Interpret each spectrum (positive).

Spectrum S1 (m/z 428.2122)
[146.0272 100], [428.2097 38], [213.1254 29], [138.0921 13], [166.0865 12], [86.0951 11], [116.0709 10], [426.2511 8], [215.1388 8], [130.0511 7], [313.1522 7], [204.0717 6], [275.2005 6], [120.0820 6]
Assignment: Fragments with one fitting formula: 138.0921 C8H12NO+, 116.0709 C5H10NO2+. No formula scored well. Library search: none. Retention time: 230 s.

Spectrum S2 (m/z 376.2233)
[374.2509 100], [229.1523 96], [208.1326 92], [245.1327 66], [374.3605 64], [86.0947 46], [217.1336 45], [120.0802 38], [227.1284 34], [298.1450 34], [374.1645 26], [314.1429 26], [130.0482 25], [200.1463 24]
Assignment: Best ion formula, uncertain: C20H30N3O4+. Retention time: 231 s.

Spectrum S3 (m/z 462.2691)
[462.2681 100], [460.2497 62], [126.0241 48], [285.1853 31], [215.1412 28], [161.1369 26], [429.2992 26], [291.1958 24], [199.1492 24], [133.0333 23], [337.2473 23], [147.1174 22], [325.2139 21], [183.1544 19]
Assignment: Fragments with one fitting formula: 147.1174 C11H15+. No formula scored well. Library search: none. Retention time: 231 s.

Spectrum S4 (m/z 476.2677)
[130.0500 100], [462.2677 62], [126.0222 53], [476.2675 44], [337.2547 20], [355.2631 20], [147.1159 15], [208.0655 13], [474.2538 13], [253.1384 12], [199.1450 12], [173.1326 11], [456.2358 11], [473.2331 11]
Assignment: Fragments with one fitting formula: 173.1326 C13H17+, 130.0500 C5H8NO3+. No formula scored well. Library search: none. Retention time: 232 s.

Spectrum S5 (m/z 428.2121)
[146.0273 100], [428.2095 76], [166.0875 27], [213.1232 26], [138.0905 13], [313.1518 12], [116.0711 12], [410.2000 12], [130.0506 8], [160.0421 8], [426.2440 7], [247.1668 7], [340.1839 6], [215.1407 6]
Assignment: Mass differences fit H2O to 410.2000. Fragments with one fitting formula: 166.0875 C9H12NO2+, 130.0506 C5H8NO3+, 116.0711 C5H10NO2+. No formula scored well. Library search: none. Retention time: 232 s.

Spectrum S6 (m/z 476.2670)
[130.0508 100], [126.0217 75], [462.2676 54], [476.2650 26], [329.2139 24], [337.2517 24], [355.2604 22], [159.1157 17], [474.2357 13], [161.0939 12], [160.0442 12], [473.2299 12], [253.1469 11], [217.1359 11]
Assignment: Fragments with one fitting formula: 130.0508 C5H8NO3+. No formula scored well. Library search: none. Retention time: 233 s.

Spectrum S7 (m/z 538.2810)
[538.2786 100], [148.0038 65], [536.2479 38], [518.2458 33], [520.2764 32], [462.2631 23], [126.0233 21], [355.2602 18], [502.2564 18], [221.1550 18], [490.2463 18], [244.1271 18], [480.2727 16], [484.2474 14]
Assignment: Likely formula C26H45NO7S ([M+Na]+, ion C26H45NNaO7S+). Retention time: 233 s.

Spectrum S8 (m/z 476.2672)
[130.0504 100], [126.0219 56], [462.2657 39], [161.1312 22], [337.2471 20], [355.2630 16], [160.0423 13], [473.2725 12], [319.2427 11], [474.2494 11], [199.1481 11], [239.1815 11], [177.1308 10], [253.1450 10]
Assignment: Fragments with one fitting formula: 130.0504 C5H8NO3+. No formula scored well. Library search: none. Retention time: 234 s.

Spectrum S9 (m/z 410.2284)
[213.1248 100] [C10H17N2O3+], [408.1941 30], [295.1660 29] [C15H23N2O4+], [190.1234 25] [C12H16NO+], [191.0878 24], [410.2319 19] [C20H32N3O6+ precursor], [174.0620 19], [214.1281 13], [116.0700 10] [C5H10NO2+], [218.1191 10] [C13H16NO2+], [160.0424 8], [170.1164 8], [407.7029 7], [86.0980 7]
Assignment: Likely formula C20H31N3O6 ([M+H]+, ion C20H32N3O6+). Retention time: 235 s.
Possible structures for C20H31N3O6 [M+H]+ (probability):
- 38% CC(C)(C)OC(=O)N1CCCC1C(=O)N1CCCC1C(=O)N1CCCC1C(=O)O
- 12% O=CN(O)CC(CC1CCCC1)C(=O)N1CCCC1C(=O)NC(=O)OC1CCC1
- 50% other

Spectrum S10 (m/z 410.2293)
[213.1243 100] [C10H17N2O3+], [408.1926 36], [116.0702 23] [C5H10NO2+], [410.2244 23] [C20H32N3O6+ precursor], [174.0576 18], [214.1288 18], [191.0864 14] [C15H11+], [295.1665 14] [C15H23N2O4+], [190.1230 14] [C12H16NO+], [160.0448 13], [296.1700 9], [136.0781 9], [333.0891 7], [128.0568 7]
Assignment: Best ion formula, uncertain: C20H32N3O6+. Retention time: 236 s.
Possible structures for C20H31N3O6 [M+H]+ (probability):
- 38% CC(C)(C)OC(=O)N1CCCC1C(=O)N1CCCC1C(=O)N1CCCC1C(=O)O
- 62% other

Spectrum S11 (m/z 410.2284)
[213.1240 100] [C10H17N2O3+], [295.1638 52] [C15H23N2O4+], [408.1973 46], [116.0714 28] [C5H10NO2+], [410.2294 26] [C20H32N3O6+ precursor], [191.0858 23] [C15H11+], [174.0605 20], [160.0439 18], [190.1238 12] [C12H16NO+], [333.0896 11], [128.0614 10], [214.1308 10], [86.0960 9] [C5H12N+], [249.1498 9] [C15H21O3+]
Assignment: Likely formula C20H31N3O6 ([M+H]+, ion C20H32N3O6+). A better scan would help confirm this. Retention time: 237 s.
Possible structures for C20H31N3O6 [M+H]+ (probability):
- 24% CC(C)(C)OC(=O)N1CCCC1C(=O)N1CCCC1C(=O)N1CCCC1C(=O)O
- 7% O=CN(O)CC(CC1CCCC1)C(=O)N1CCCC1C(=O)NC(=O)OC1CCC1
- 69% other

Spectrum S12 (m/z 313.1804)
[267.1737 100] [C19H23O+], [116.0702 64], [211.1123 40] [C15H15O+], [313.1780 17] [C20H25O3+ precursor], [196.1308 16], [114.0376 16], [117.0745 11], [173.0923 11], [168.0968 10], [238.1726 10] [C18H22+•], [198.1525 10], [268.1703 10], [167.0861 10] [C13H11+], [225.1241 10]
Assignment: Likely formula C20H24O3 ([M+H]+, ion C20H25O3+). Retention time: 238 s.

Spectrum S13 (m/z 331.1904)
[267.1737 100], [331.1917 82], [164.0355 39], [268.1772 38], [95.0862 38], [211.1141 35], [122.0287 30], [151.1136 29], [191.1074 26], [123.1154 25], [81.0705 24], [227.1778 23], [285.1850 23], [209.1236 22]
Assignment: Mass differences fit CH2O2 to 285.1850, CH2O2 + H2O to 267.1737. Fragments with one fitting formula: 95.0862 C7H11+, 81.0705 C6H9+. No formula scored well. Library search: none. Retention time: 238 s.

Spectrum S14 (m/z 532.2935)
[512.2678 100], [387.2554 71], [478.2637 45] [C26H40NO5S+], [514.2808 41] [C26H44NO7S+], [496.2652 34], [460.2506 33] [C26H38NO4S+], [530.3003 33], [335.2406 29] [C21H35OS+], [126.0212 29] [C2H8NO3S+], [208.0645 24] [C7H14NO4S+], [406.2574 23] [C23H36NO5+], [462.2645 21], [513.2778 20] [C26H43NO7S+•], [227.1430 20] [C16H19O+]
Assignment: Best ion formula, uncertain: C26H46NO8S+. Retention time: 239 s.
Possible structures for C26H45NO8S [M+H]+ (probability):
- 19% CCC12CCC(O)CC1C(O)C(O)C1C3CCC(C(C)CCC(=O)NCCS(=O)(=O)O)C3C(O)CC12
- 12% CC(CCC(=O)NCCS(=O)(=O)O)C1CCC2C3C(O)CC4C(O)C(O)CCC4(C)C3CC(O)C12C
- 5% CC(CCC(=O)NCCS(=O)(=O)O)C1CCC2(O)C3C(O)CC4CC(O)CC(O)C4(C)C3CCC12C
- 3% CC(CCC(=O)NCCS(=O)(=O)O)C1CCC2C3C(O)C(O)C4CC(O)CCC4(C)C3CC(O)C12C (in silico)
- 61% other

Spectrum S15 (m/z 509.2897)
[509.2888 100] [C23H45N2O8S+ precursor], [384.2744 14] [C21H38NO5+], [507.2722 7], [126.0237 7] [C5H6N2S+•], [385.2766 3], [259.1919 3] [C14H27O4+], [144.1026 2] [C7H14NO2+], [383.2934 2] [C21H39N2O4+], [85.0274 2] [C4H5O2+], [330.1767 2] [C15H26N2O6+•], [325.2026 2], [494.2555 2], [348.1807 2], [182.1181 2] [C10H16NO2+]
Assignment: Likely formula C23H44N2O8S ([M+H]+, ion C23H45N2O8S+). Retention time: 240 s.
Possible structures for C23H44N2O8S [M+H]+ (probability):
- 21% C[N+](C)(C)CC(CC(=O)[O-])OC(=O)CCCCCCCCCCCCC(=O)NCCS(=O)(=O)O (in silico)
- 79% other

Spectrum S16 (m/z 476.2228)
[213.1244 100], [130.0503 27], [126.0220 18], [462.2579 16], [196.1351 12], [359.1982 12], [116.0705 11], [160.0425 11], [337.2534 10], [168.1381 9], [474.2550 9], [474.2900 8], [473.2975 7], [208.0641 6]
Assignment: Fragments with one fitting formula: 130.0503 C5H8NO3+, 116.0705 C5H10NO2+. No formula scored well. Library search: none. Retention time: 240 s.

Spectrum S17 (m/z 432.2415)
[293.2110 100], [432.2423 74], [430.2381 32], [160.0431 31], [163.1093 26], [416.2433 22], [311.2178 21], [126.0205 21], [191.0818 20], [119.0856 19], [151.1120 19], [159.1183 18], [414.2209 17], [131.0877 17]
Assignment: Fragments with one fitting formula: 119.0856 C9H11+. No formula scored well. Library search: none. Retention time: 242 s.

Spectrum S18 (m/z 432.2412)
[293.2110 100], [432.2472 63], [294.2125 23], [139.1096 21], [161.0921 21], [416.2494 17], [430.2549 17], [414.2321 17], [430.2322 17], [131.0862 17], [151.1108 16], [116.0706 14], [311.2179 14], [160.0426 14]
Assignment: Mass differences fit H2O to 414.2321. Fragments with one fitting formula: 161.0921 C6H13N2O3+, 131.0862 C10H11+, 116.0706 C5H10NO2+. No formula scored well. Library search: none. Retention time: 243 s.

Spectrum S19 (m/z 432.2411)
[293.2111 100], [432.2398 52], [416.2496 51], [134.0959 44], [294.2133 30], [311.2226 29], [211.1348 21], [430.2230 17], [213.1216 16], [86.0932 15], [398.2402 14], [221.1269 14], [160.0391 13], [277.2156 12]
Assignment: Fragments with one fitting formula: 134.0959 C9H12N+. No formula scored well. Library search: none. Retention time: 245 s.

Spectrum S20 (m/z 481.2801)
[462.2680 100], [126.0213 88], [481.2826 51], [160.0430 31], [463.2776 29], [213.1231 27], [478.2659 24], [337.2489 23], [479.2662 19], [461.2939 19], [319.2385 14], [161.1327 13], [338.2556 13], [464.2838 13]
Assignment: Fragments with one fitting formula: 161.1327 C12H17+. No formula scored well. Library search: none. Retention time: 245 s.

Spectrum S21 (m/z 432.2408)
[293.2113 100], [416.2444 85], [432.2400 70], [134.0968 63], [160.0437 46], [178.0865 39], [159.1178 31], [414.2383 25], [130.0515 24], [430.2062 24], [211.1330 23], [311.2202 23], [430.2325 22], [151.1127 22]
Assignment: Fragments with one fitting formula: 159.1178 C12H15+, 151.1127 C10H15O+, 134.0968 C9H12N+. No formula scored well. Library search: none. Retention time: 246 s.

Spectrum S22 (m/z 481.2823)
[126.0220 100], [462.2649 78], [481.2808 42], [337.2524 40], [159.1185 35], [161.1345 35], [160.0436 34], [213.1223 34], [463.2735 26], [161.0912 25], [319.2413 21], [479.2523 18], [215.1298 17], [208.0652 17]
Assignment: Best ion formula, uncertain: C26H42NO5S+. The selected precursor is its M+1 isotope peak. Retention time: 247 s.

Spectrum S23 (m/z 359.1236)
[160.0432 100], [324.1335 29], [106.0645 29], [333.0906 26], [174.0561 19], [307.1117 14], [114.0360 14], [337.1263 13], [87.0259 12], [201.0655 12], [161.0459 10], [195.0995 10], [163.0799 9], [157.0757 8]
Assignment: Fragments with one fitting formula: 157.0757 C10H9N2+. No formula scored well. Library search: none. Retention time: 248 s.

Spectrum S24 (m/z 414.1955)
[233.1538 100] [C15H21O2+], [251.1653 41] [C15H23O3+], [234.1580 23], [215.1411 12], [235.1689 11] [C15H23O2+], [122.0267 9] [C3H8NO2S+], [335.2289 7], [130.0494 7] [C5H8NO3+], [235.1353 7] [C11H23O3S+], [324.1204 7], [86.0953 7], [143.0885 7] [C8H15S+], [160.0446 6], [145.1017 6] [C11H13+]
Assignment: Best ion formula, uncertain: C20H32NO6S+. Retention time: 249 s.

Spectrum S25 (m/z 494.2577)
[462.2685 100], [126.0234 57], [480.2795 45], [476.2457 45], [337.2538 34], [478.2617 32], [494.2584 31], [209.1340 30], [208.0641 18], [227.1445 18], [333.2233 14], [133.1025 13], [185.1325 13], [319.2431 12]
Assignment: Composition C26H40NO6S+; not identified further. Retention time: 255 s.

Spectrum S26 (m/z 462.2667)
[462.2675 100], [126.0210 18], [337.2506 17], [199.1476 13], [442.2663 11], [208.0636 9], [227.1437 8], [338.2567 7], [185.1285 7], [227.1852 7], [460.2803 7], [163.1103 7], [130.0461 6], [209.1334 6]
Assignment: Best ion formula, uncertain: C26H40NO4S+. A better scan would help confirm this. Retention time: 256 s.

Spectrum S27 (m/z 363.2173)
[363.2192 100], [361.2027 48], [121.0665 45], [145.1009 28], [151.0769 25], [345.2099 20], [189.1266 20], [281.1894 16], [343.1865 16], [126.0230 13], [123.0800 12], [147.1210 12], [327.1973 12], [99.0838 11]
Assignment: Composition C21H31O5+; not identified further. Retention time: 256 s.

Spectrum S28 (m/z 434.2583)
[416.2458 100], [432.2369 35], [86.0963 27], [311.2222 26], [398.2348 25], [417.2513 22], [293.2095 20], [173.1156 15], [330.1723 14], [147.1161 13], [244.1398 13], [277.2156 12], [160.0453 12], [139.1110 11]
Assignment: Fragments with one fitting formula: 86.0963 C5H12N+. Often a marker: 86.0963 (leucine or isoleucine immonium); isomers are possible. No formula scored well. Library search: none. Retention time: 256 s.

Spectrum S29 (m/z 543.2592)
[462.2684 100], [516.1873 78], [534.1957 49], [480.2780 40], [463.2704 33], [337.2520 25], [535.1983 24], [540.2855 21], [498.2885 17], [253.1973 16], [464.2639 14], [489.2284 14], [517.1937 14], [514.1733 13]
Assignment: Mass differences fit 3 H2O to 489.2284. No formula scored well. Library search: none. Retention time: 257 s.

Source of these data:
Source: Mus musculus
Mass spectrometer: maXis
Preparation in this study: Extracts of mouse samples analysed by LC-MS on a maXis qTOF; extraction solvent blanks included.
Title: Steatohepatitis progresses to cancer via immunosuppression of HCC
